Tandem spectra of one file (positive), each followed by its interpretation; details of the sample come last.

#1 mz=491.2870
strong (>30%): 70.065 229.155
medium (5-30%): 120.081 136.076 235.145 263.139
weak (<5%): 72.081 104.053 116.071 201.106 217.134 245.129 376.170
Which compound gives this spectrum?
Likely formula C25H38N4O6 ([M+H]+, ion C25H39N4O6+). tR 4.6 min.
Chance of each structure for C25H38N4O6 [M+H]+: tyrosyl-l-valyl-l-prolyl-l-leucine, CC(C)CC(NC(=O)C1CCCN1C(=O)C(NC(=O)C(N)Cc1ccc(O)cc1)C(C)C)C(=O)O (0.18) | CCC(C)C(NC(=O)C1CCCN1C(=O)C(NC(=O)C(N)Cc1ccc(O)cc1)C(C)C)C(=O)O (in silico) (0.03) | not listed (0.79)
Peak assignments: m/z 70.065 C4H8N+ | m/z 116.071 C5H10NO2+ | m/z 120.081 C8H10N+ | m/z 136.076 C8H10NO+ | m/z 217.134 C13H17N2O+ | m/z 229.155 C11H21N2O3+ | m/z 235.145 C13H19N2O2+ | m/z 263.139 C14H19N2O3+

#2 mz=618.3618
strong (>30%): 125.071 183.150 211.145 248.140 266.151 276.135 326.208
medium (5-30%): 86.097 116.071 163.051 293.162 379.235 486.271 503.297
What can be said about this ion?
By mass alone: 125.071 C6H9N2O+, 116.071 C5H10NO2+, 86.097 C5H12N+. Tentative formulas, best first: C29H52N3O11+ 0.35; C30H56N3O6S2+ 0.13. tR 4.6 min.

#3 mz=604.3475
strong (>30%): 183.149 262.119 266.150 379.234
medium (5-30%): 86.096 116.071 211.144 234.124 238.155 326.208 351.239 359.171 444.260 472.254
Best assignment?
Tentative composition C29H46N7O7+. This scan alone may not settle the call. tR 4.6 min.
Peak assignments: m/z 86.096 C5H12N+ | m/z 116.071 C5H10NO2+ | m/z 183.149 C10H19N2O+ | m/z 211.144 C11H19N2O2+ | m/z 234.124 C12H16N3O2+ | m/z 238.155 C12H20N3O2+ | m/z 262.119 C13H16N3O3+ | m/z 266.150 C13H20N3O3+ | m/z 326.208 C16H28N3O4+ | m/z 359.171 C18H23N4O4+ | m/z 379.234 C19H31N4O4+ | m/z 444.260 C23H34N5O4+ | m/z 472.254 C24H34N5O5+

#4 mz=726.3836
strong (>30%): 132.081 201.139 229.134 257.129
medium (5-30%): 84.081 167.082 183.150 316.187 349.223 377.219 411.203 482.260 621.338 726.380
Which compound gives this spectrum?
By mass alone: 167.082 C8H11N2O2+, 132.081 C9H10N+, 84.081 C5H10N+. Commonly read as 84.081 (lysine or pipecolate immonium), though other structures fit. tR 4.6 min.

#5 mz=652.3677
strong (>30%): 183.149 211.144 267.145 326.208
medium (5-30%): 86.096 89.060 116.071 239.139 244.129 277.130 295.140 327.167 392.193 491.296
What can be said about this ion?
Likely formula C30H49N7O9 ([M+H]+, ion C30H50N7O9+). tR 4.7 min.
Peak assignments: m/z 86.096 C5H12N+ | m/z 89.060 C4H9O2+ | m/z 116.071 C5H10NO2+ | m/z 183.149 C10H19N2O+ | m/z 211.144 C11H19N2O2+ | m/z 239.139 C12H19N2O3+ | m/z 244.129 C10H18N3O4+ | m/z 267.145 C12H19N4O3+ | m/z 277.130 C13H17N4O3+ | m/z 295.140 C13H19N4O4+ | m/z 326.208 C16H28N3O4+ | m/z 327.167 C14H23N4O5+ | m/z 392.193 C18H26N5O5+

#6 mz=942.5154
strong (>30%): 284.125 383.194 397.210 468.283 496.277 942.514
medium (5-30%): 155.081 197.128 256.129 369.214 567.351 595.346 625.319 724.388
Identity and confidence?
Likely formula C42H71N9O15 ([M+H]+, ion C42H72N9O15+). tR 4.7 min.
Peak assignments: m/z 155.081 C7H11N2O2+ | m/z 197.128 C10H17N2O2+ | m/z 256.129 C11H18N3O4+ | m/z 942.514 C42H72N9O15+ (precursor)

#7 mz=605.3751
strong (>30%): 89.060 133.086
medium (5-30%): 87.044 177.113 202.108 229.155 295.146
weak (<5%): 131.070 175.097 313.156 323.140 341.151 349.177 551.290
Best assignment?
Tentative composition C27H57O14+. Class: Organooxygen compounds. tR 4.7 min.
Peak assignments: m/z 87.044 C4H7O2+ | m/z 89.060 C4H9O2+ | m/z 131.070 C6H11O3+ | m/z 177.113 C8H17O4+

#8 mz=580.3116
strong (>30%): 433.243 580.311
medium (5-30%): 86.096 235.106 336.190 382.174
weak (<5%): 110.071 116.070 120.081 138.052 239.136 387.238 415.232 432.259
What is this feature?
[M+Na]+ of C29H43N5O6; probably CC(C)C(N)C(=O)NC(C(=O)N1CCCC1C(=O)N1CCCC1C(=O)NC(Cc1ccccc1)C(=O)O)C(C)C or a near isomer. Class: Polypeptides. tR 4.7 min.
Chance of each structure for C29H43N5O6 [M+Na]+: CC(C)C(N)C(=O)NC(C(=O)N1CCCC1C(=O)N1CCCC1C(=O)NC(Cc1ccccc1)C(=O)O)C(C)C (0.76) | not listed (0.24)
Peak assignments: m/z 86.096 C5H12N+ | m/z 239.136 C10H20N2NaO3+ | m/z 336.190 C15H27N3NaO4+ | m/z 382.174 C19H25N3NaO4+ | m/z 433.243 C20H34N4NaO5+ | m/z 580.311 C29H43N5NaO6+ (precursor)

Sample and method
Source: Escherichia coli
Acquired on: Orbitrap ID-X
Sample: extract: XAD resin; medium: M20; method: Orbitrap ID-X LC-MS/MS
Dataset: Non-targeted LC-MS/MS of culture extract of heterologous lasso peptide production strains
